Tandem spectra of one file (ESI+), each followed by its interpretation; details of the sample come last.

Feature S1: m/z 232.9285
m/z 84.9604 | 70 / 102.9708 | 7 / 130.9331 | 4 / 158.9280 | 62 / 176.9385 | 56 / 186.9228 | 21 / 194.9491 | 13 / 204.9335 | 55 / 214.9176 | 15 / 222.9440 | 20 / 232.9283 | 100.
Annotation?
Reads as inorganic or metal-containing ion. (p = 0.80). Retention time: 20 s.

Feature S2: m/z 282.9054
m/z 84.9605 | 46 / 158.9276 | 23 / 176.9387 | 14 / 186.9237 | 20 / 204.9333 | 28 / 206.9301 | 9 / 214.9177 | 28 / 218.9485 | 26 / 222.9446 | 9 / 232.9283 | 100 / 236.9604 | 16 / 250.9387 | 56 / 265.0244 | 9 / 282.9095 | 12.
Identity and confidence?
Reads as inorganic or metal-containing ion. (p = 0.80). Retention time: 20 s.

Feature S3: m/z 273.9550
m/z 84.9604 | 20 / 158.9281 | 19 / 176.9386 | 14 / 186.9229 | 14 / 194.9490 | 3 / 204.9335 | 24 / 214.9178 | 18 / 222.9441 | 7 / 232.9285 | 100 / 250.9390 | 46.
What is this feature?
Reads as inorganic or metal-containing ion. (p = 0.80). Retention time: 21 s.

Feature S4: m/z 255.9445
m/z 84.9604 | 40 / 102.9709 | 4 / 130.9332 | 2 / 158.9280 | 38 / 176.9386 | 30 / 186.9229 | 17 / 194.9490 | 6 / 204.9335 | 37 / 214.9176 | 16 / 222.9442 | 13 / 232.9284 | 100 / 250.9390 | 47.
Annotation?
Reads as inorganic or metal-containing ion. (p = 0.80). Retention time: 21 s.

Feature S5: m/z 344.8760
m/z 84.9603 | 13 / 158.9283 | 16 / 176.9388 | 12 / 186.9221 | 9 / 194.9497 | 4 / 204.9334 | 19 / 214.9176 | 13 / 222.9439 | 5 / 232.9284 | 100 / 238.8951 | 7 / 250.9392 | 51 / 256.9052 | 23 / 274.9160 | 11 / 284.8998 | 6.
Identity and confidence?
Reads as inorganic or metal-containing ion. (p = 0.80). Retention time: 21 s.

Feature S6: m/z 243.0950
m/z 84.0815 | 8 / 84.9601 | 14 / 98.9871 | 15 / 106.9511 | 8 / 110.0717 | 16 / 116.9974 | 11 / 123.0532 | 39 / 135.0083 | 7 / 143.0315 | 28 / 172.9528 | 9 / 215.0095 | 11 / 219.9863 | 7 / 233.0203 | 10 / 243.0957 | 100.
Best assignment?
Tentatively 2-acetamido-2-deoxy-beta-d-glucosylamine, CC(=O)NC1C(N)OC(CO)C(O)C1O or a related isomer (C8H16N2O5, [M+Na]+). Retention time: 22 s.

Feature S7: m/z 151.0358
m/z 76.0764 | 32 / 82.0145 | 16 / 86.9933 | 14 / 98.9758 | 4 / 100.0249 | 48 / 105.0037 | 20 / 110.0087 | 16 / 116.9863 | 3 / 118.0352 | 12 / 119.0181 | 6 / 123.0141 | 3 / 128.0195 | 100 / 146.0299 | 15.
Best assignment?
Likely magnesium adduct ion: MgC5H7N2O2+. (p = 0.79). Retention time: 22 s.

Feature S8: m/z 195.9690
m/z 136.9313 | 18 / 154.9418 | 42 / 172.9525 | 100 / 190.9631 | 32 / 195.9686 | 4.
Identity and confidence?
Reads as inorganic or metal-containing ion. (p = 0.80). Retention time: 23 s.

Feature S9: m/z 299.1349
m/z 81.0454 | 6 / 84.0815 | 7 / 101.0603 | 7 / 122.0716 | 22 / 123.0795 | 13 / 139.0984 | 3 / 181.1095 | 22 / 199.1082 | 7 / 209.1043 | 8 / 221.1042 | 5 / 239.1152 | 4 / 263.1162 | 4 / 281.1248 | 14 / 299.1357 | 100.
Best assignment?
Precursor loses H2O to 281.1248, C2H4O2 to 239.1152. Tentative formulas, best first: C12H19N4O5+ (score 0.85, explains 90%). Top candidate: [M+H]+ of C12H18N4O5. If C12H19N4O5+: fragments: 281.1248 C12H17N4O4+, 239.1152 C10H15N4O3+, 221.1042 C10H13N4O2+, 209.1043 C9H13N4O2+, 199.1082 C9H15N2O3+, 181.1095 C8H13N4O+, 139.0984 C6H11N4+, 122.0716 C6H8N3+, 101.0603 C5H9O2+, 84.0815 C5H10N+, 81.0454 C4H5N2+. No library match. Retention time: 24 s.

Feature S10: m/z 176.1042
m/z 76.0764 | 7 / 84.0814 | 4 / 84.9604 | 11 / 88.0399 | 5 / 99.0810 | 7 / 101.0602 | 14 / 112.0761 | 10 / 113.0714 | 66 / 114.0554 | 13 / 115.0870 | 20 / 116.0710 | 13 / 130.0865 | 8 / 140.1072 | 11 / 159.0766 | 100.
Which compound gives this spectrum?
Small ions: 159.0766 C6H11N2O3+, 130.0865 C6H12NO2+, 116.0710 C5H10NO2+, 115.0870 C5H11N2O+, 114.0554 C5H8NO2+, 113.0714 C5H9N2O+, 112.0761 C6H10NO+, 101.0602 C5H9O2+, 99.0810 C6H11O+, 88.0399 C3H6NO2+, 76.0764 C3H10NO+. No formula scored well. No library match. Retention time: 25 s.

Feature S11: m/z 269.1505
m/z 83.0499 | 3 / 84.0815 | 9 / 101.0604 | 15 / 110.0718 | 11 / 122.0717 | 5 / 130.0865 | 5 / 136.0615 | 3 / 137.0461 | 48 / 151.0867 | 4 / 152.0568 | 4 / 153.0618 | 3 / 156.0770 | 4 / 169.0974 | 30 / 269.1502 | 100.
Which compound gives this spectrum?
Small ions: 130.0865 C6H12NO2+, 122.0717 C6H8N3+, 110.0718 C5H8N3+, 101.0604 C5H9O2+, 84.0815 C5H10N+, 83.0499 C5H7O+. Possible markers: 110.0718 (histidine immonium), 84.0815 (lysine or pipecolate immonium). No formula scored well. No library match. Retention time: 25 s.

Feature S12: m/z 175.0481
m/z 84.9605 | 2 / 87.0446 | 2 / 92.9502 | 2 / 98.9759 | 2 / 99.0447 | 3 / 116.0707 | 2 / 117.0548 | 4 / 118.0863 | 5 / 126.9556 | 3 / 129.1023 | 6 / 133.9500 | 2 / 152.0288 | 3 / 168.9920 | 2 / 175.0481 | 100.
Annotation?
Composition C7H8N2NaO2+; not identified further. Another ion of the same compound would help confirm this. Retention time: 41 s.

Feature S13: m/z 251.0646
m/z 84.0814 | 4 / 84.9603 | 9 / 110.0722 | 5 / 135.0167 | 100 C4H4N2NaO2+ / 139.0369 | 10 C5H8NaO3+ / 158.9282 | 5 / 176.9391 | 4 / 187.0031 | 12 / 191.0795 | 4 / 204.9343 | 10 / 205.0133 | 4 / 210.0195 | 4 / 232.9283 | 20 / 251.0652 | 45 C9H12N2NaO5+ precursor.
Which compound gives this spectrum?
[M+Na]+ of C9H12N2O5; best candidate, uncertain: deoxyuridine, O=c1ccn(C2CC(O)C(CO)O2)c(=O)[nH]1. Class: Pyrimidine nucleosides. (p = 0.52). Retention time: 42 s.
Candidates for C9H12N2O5 [M+Na]+, with the chance of each: 0.52 deoxyuridine, O=c1ccn(C2CC(O)C(CO)O2)c(=O)[nH]1 | 0.48 none of these

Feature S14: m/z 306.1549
m/z 111.0446 | 24 C6H7O2+ / 113.0238 | 3 / 139.0024 | 9 / 155.0338 | 9 C7H7O4+ / 157.0137 | 7 C6H5O5+ / 157.0502 | 8 C7H9O4+ / 183.0290 | 27 / 185.0450 | 7 / 185.0811 | 18 C9H13O4+ / 201.0761 | 7 C9H13O5+ / 229.0709 | 85 C10H13O6+ loss of C3H11NO / 247.0814 | 6 C10H15O7+ loss of C3H9N / 260.1496 | 5 C12H22NO5+ loss of CH2O2 / 306.1550 | 100 C13H24NO7+ precursor.
Annotation?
Best ion formula, uncertain: C13H24NO7+. (p = 0.81). Retention time: 56 s.

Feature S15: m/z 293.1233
m/z 84.0452 | 1 / 90.9774 | 3 / 135.0531 | 10 C5H8N2NaO+ / 145.0762 | 26 C9H9N2+ / 152.0796 | 4 C5H11N3NaO+ / 169.0588 | 3 C5H10N2NaO3+ / 180.9999 | 1 / 232.1062 | 3 C10H15N3NaO2+ loss of CH3NO2 / 247.1167 | 12 C10H16N4NaO2+ loss of CH2O2 / 258.0853 | 2 / 275.1111 | 17 / 276.0936 | 2 / 289.8999 | 1 / 293.1224 | 100 C11H18N4NaO4+ precursor.
Which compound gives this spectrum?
Ion C11H18N4NaO4+, likely [M+Na]+ of C11H18N4O4; structure open. Class: Carboxylic acids and derivatives. This scan alone may not settle the call. (p = 0.83). Retention time: 56 s.

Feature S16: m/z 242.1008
m/z 87.0271 | 2 / 112.0375 | 9 C3H7NNaO2+ / 133.0321 | 13 / 150.0553 | 3 C8H8NO2+ loss of CH9NaO3 / 153.0525 | 8 C6H10NaO3+ loss of C3H7NO2 / 180.0656 | 2 / 201.0183 | 4 / 224.0903 | 11 C9H15NNaO4+ loss of H2O / 242.1004 | 100 C9H17NNaO5+ precursor.
Which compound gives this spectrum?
Best ion formula, uncertain: C9H17NNaO5+. (p = 0.88). Retention time: 65 s.

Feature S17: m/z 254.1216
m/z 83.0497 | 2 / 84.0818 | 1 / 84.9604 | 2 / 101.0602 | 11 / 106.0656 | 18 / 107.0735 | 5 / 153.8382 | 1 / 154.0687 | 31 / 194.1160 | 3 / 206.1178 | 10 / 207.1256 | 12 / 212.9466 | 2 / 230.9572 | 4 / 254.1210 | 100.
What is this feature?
Precursor loses CH4S to 206.1178. Tentative formulas, best first: C13H20NO2S+ (score 0.70, explains 64%). Top candidate: [M+H]+ of C13H19NO2S. If C13H20NO2S+: peaks explained: 206.1178 C12H16NO2+, 154.0687 C8H12NS+, 106.0656 C7H8N+, 101.0602 C5H9O2+, 83.0497 C5H7O+. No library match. Retention time: 186 s.

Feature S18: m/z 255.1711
m/z 92.1067 | 1 / 108.0687 | 1 / 123.0918 | 1 / 191.1545 | 4 C12H19N2+ loss of CH2O2 + H2O / 213.9229 | 1 / 219.1495 | 24 C13H19N2O+ loss of 2 H2O / 227.1256 | 1 / 237.1600 | 25 C13H21N2O2+ loss of H2O / 255.1707 | 100 C13H23N2O3+ precursor.
What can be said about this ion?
Ion C13H23N2O3+, likely [M+H]+ of C13H22N2O3; structure open. (p = 0.72). Retention time: 204 s.
Candidates for C13H22N2O3 [M+H]+, with the chance of each: 0.11 O=C(O)CCCCCCCCC(O)c1cnc[nH]1 (in silico) | 0.89 none of these

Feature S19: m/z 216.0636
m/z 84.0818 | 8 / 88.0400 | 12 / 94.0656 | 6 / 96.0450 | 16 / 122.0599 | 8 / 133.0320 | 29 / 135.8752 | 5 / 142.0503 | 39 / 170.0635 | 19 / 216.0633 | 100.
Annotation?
Small ions: 142.0503 C6H8NO3+, 96.0450 C5H6NO+, 94.0656 C6H8N+, 88.0400 C3H6NO2+. No formula scored well. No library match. Retention time: 205 s.

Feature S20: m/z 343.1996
m/z 81.0341 | 4 C5H5O+ / 86.0972 | 13 C5H12N+ / 143.0639 | 4 / 167.0815 | 5 C8H11N2O2+ / 168.0659 | 4 C8H10NO3+ / 178.0505 | 5 C9H8NO3+ / 184.1078 | 4 C8H14N3O2+ / 196.0605 | 6 C9H10NO4+ / 229.1550 | 41 C11H21N2O3+ / 239.1395 | 37 C12H19N2O3+ / 243.1167 | 5 / 267.1339 | 23 C13H19N2O4+ loss of C2H8N2O / 309.1448 | 100 / 326.1715 | 35 C15H24N3O5+ loss of NH3.
Best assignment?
Best ion formula, uncertain: C15H27N4O5+. (p = 0.77). Retention time: 216 s.

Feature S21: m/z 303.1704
m/z 120.0811 | 3 / 124.0761 | 21 C7H10NO+ / 138.0917 | 3 / 180.1021 | 100 C10H14NO2+ / 243.1492 | 9 C15H19N2O+ loss of C2H4O2 / 303.1702 | 10 C17H23N2O3+ precursor.
Best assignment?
Best ion formula, uncertain: C17H23N2O3+. (p = 0.53). Retention time: 296 s.

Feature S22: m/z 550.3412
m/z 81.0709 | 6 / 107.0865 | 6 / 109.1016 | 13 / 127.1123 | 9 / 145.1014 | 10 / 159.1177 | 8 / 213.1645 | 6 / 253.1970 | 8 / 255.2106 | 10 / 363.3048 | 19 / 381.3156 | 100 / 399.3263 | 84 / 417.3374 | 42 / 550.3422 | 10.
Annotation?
Ion C27H52NO8S+, likely [M+NH4]+ of C27H48O8S; structure open. Retention time: 406 s.

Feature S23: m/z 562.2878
m/z 75.0271 | 71 C3H7S+ / 92.0536 | 19 C3H10NS+ / 174.0953 | 13 C8H16NOS+ / 209.1331 | 13 C16H17+ / 213.1643 | 10 C16H21+ / 227.1432 | 7 C16H19O+ / 227.1796 | 6 C17H23+ / 319.2430 | 19 C24H31+ / 337.2527 | 34 C24H33O+ / 380.2943 | 6 / 428.2988 | 100 / 446.3090 | 23 / 464.3204 | 9 C27H46NO3S+ loss of H2O4S / 482.3299 | 6 C27H48NO4S+ loss of SO3.
Best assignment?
Ion C27H48NO7S2+, likely [M+H]+ of C27H47NO7S2; structure open. Class: Steroids and steroid derivatives. (p = 0.86). Retention time: 410 s.
Candidates for C27H47NO7S2 [M+H]+, with the chance of each: 0.15 CSCCNC(=O)CCC(C)C1CCC2C3C(O)CC4CC(OS(=O)(=O)O)CCC4(C)C3CC(O)C12C (in silico) | 0.04 CSCCNC(=O)CCC(C)C1CCC2C3C(OS(=O)(=O)O)CC4CC(O)CCC4(C)C3CC(O)C12C (in silico) | 0.81 none of these

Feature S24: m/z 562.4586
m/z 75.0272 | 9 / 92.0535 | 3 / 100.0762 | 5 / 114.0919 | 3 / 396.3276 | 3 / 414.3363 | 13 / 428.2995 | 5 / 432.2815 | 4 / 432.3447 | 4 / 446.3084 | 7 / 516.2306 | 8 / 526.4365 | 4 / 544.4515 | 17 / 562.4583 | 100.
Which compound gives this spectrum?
Composition C33H60N3O4+; not identified further. This scan alone may not settle the call. Retention time: 419 s.

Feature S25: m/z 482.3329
m/z 75.0271 | 100 C3H7S+ / 92.0535 | 25 C3H10NS+ / 95.0861 | 4 C7H11+ / 159.1172 | 5 C12H15+ / 161.1327 | 8 C12H17+ / 174.0955 | 6 C8H16NOS+ / 199.1487 | 5 C15H19+ / 319.2419 | 8 C24H31+ / 337.2519 | 15 / 355.2626 | 4 / 428.2984 | 21 C27H42NOS+ loss of 3 H2O / 434.3263 | 8 C26H44NO4+ loss of CH4S / 446.3093 | 21 C27H44NO2S+ loss of 2 H2O / 464.2827 | 6.
What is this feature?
[M+H]+ of C27H47NO4S; best candidate, uncertain: CSCCNC(=O)CCC(C)C1CCC2C3C(O)C(O)C4CC(O)CCC4(C)C3CCC12C. Class: Steroids and steroid derivatives. (p = 0.57). Retention time: 429 s.
Candidates for C27H47NO4S [M+H]+, with the chance of each: 0.57 CSCCNC(=O)CCC(C)C1CCC2C3C(O)C(O)C4CC(O)CCC4(C)C3CCC12C | 0.17 CSCCNC(=O)CCC(C)C1CCC2C3C(O)CC4CC(O)CCC4(C)C3CC(O)C12C | 0.26 none of these

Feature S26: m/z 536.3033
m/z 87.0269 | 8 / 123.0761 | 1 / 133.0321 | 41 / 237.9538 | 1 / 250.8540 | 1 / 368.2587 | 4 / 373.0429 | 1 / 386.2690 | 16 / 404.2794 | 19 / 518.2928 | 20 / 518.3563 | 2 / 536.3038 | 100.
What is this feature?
Precursor loses H2O to 518.2928. Tentative formulas, best first: C27H47NNaO6S+ (score 0.30, explains 81%). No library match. Retention time: 439 s.

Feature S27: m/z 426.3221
m/z 135.1174 | 5 C10H15+ / 145.1018 | 5 C11H13+ / 147.1176 | 4 C11H15+ / 159.1171 | 10 C12H15+ / 161.1326 | 6 C12H17+ / 173.1332 | 5 C13H17+ / 199.1495 | 5 C15H19+ / 213.1646 | 6 C16H21+ / 309.2585 | 4 / 319.2423 | 9 / 337.2534 | 16 C24H33O+ loss of H11NO4 / 355.2635 | 100 C24H35O2+ loss of H9NO3 / 373.2741 | 36 C24H37O3+ loss of 2 H2O + NH3 / 426.3234 | 8 C24H44NO5+ precursor.
Annotation?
[M+NH4]+ of C24H40O5, probably Muricholic acid, CC(CCC(=O)O)C1CCC2C3C(O)C(O)C4CC(O)CCC4(C)C3CCC12C. Class: Steroids and steroid derivatives. (p = 0.72). Retention time: 453 s.
Candidates for C24H40O5 [M+NH4]+, with the chance of each: 0.72 Muricholic acid, CC(CCC(=O)O)C1CCC2C3C(O)C(O)C4CC(O)CCC4(C)C3CCC12C | 0.05 CC(CCC(=O)O)C1CCC2C3C(O)CC4CC(O)CCC4(C)C3C(O)CC12C | 0.23 none of these

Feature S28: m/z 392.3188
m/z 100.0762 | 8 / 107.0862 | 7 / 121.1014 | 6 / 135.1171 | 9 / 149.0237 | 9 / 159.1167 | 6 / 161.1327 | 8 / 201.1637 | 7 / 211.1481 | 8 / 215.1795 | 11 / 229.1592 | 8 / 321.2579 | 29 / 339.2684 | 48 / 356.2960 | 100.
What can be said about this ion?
Small ions: 161.1327 C12H17+, 135.1171 C10H15+, 121.1014 C9H13+, 107.0862 C8H11+, 100.0762 C5H10NO+. No formula scored well. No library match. Retention time: 483 s.

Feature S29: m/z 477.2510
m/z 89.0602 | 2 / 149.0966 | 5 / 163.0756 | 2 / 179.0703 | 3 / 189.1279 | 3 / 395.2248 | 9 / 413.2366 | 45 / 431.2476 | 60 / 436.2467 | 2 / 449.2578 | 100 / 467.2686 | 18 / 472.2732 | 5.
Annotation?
Precursor loses CO to 449.2578, CH2O2 to 431.2476, CH2O2 + H2O to 413.2366. Small ions: 149.0966 C10H13O+. Tentative formulas, best first: C25H38N2O5P+ (score 0.31, explains 74%). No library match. Retention time: 538 s.

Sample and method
Sample origin: Mus musculus
Acquired on: Q Exactive
Method: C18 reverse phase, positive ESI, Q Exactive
Extract: methanol-water (4:1)
Health: healthy
Material: feces
Project: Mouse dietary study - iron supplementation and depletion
Keywords: Dietary study, iron, metals
Accession: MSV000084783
